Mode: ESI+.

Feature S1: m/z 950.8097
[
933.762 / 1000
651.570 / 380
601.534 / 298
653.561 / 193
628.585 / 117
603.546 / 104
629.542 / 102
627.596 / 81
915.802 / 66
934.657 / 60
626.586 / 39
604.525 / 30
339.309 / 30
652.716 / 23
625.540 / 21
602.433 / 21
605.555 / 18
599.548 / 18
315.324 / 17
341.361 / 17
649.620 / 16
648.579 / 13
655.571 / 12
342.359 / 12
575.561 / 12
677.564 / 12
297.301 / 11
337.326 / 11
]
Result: Ion formula probably C61H106NO6+. The selected precursor is its M+2 isotope peak. Eluted at 27.3 min.

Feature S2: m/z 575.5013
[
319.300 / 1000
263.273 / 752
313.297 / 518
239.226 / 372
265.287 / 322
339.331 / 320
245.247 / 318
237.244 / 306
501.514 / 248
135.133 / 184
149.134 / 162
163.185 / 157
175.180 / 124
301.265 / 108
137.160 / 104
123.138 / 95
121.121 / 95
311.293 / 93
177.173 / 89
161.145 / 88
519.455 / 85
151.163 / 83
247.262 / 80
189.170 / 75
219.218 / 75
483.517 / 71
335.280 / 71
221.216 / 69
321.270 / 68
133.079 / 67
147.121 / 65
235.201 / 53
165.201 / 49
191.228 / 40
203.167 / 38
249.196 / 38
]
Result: Ion formula probably C37H67O4+. Eluted at 27.6 min.

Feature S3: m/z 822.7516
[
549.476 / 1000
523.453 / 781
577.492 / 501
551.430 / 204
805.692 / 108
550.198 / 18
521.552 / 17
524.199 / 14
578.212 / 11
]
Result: The ion is C51H100NO6+. A better scan would help confirm this. Much of the strong signal is not assigned to this ion. Eluted at 27.5 min.

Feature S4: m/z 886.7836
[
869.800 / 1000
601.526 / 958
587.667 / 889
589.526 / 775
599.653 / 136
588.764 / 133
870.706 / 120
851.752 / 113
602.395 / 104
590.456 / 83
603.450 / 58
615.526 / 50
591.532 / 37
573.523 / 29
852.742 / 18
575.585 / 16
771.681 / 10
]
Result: The ion is C56H104NO6+. Eluted at 27.3 min.

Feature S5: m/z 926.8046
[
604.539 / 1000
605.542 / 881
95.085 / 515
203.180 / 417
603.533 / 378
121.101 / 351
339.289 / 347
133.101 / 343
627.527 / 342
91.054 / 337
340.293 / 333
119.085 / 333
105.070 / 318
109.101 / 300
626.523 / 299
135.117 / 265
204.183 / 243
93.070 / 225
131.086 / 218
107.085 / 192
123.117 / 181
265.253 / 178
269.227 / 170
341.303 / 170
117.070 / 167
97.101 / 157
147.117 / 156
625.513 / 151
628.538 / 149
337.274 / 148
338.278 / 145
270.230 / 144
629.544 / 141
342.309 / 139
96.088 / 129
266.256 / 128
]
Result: Ion formula probably C59H106NO6+. The selected precursor is its M+2 isotope peak. Eluted at 27.5 min.

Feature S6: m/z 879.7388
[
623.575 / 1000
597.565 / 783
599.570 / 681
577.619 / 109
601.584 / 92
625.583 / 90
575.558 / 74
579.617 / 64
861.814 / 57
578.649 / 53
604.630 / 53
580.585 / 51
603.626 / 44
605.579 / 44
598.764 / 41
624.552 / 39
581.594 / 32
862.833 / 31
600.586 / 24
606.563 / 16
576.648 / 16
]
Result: The ion is C55H100NaO6+. A better scan would help confirm this. Eluted at 27.7 min.

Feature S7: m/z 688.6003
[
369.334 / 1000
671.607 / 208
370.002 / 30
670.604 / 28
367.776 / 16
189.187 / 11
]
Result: Ion formula probably C47H78NO2+. Much of the strong signal is not assigned to this ion. Eluted at 27.5 min.

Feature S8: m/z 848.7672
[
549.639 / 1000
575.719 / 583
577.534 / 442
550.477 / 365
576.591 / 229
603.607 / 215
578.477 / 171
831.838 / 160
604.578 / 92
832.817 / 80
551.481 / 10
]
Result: The ion is C53H102NO6+. A better scan would help confirm this. Eluted at 27.5 min.

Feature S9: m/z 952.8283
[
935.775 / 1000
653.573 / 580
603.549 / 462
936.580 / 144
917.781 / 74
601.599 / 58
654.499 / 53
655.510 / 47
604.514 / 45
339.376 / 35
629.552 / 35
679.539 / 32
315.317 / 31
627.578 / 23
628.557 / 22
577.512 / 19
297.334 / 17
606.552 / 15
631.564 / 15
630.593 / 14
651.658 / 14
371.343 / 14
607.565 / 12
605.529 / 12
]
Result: The ion is C61H110NO6+. A better scan would help confirm this. Much of the strong signal is not assigned to this ion. Eluted at 27.8 min.

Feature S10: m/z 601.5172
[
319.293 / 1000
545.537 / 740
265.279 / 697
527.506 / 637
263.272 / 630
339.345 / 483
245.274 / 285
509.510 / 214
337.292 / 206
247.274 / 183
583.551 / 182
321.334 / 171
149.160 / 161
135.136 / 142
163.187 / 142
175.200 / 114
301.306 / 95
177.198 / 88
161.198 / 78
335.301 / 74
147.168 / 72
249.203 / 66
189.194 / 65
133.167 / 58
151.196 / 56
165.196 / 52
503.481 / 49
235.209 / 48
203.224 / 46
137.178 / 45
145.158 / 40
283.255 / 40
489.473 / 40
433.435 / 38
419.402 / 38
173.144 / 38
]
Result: Ion formula probably C39H69O4+. Much of the strong signal is not assigned to this ion. Eluted at 27.6 min.

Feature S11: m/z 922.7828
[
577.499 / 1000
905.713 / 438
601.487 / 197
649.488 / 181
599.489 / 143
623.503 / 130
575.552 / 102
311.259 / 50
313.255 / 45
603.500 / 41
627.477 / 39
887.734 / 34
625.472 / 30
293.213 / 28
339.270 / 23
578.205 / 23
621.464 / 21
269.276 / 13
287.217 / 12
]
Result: Ion formula probably C59H104NO6+. Eluted at 27.3 min.
Peak formulas, by exact mass: 311.259: C19H35O3+; 577.499: C40H65O2+; 599.489: C38H65NO4+•; 603.500: C38H67O5+; 623.503: C41H67O4+

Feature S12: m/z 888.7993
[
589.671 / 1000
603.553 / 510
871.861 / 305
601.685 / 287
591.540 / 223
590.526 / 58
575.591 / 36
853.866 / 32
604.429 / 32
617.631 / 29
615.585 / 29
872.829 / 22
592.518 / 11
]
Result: The ion is C56H106NO6+. Eluted at 27.7 min.

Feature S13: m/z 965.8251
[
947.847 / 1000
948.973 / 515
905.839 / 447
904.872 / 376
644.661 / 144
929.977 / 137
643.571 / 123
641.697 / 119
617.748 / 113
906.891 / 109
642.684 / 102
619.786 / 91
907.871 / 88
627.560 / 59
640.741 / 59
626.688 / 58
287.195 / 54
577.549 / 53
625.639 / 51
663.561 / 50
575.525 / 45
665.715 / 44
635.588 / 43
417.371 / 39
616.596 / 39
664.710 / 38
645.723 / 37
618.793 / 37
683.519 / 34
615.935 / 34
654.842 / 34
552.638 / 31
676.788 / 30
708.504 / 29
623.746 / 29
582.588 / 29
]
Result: Ion formula probably C61H109N2O6+. This ion alone may not settle the call. Eluted at 27.4 min.

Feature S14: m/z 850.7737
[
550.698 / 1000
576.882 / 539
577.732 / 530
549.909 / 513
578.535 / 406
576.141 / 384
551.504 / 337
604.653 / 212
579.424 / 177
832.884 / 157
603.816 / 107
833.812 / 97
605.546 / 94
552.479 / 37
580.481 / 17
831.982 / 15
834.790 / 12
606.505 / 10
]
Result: Ion formula probably C53H102NO6+. The selected precursor is its M+2 isotope peak. Eluted at 27.5 min.

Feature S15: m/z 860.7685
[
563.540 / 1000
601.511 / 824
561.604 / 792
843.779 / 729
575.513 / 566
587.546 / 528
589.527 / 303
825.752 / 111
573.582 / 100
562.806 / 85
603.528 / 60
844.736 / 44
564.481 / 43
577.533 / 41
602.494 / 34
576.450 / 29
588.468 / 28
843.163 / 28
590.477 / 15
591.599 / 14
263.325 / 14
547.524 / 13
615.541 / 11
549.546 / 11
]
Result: The ion is C54H102NO6+. Eluted at 27.3 min.

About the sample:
Organism or sample type: Homo sapiens
Preparation in this study: Modified Folch chloroform/methanol extraction of 25 µL plasma; reversed-phase CSH C18 LC with positive ESI on an LTQ Orbitrap Velos; Agilent 6560 IM-QTOF also used.
Material: plasma
Method: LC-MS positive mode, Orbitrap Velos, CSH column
Extract: modified Folch chloroform/methanol
Study: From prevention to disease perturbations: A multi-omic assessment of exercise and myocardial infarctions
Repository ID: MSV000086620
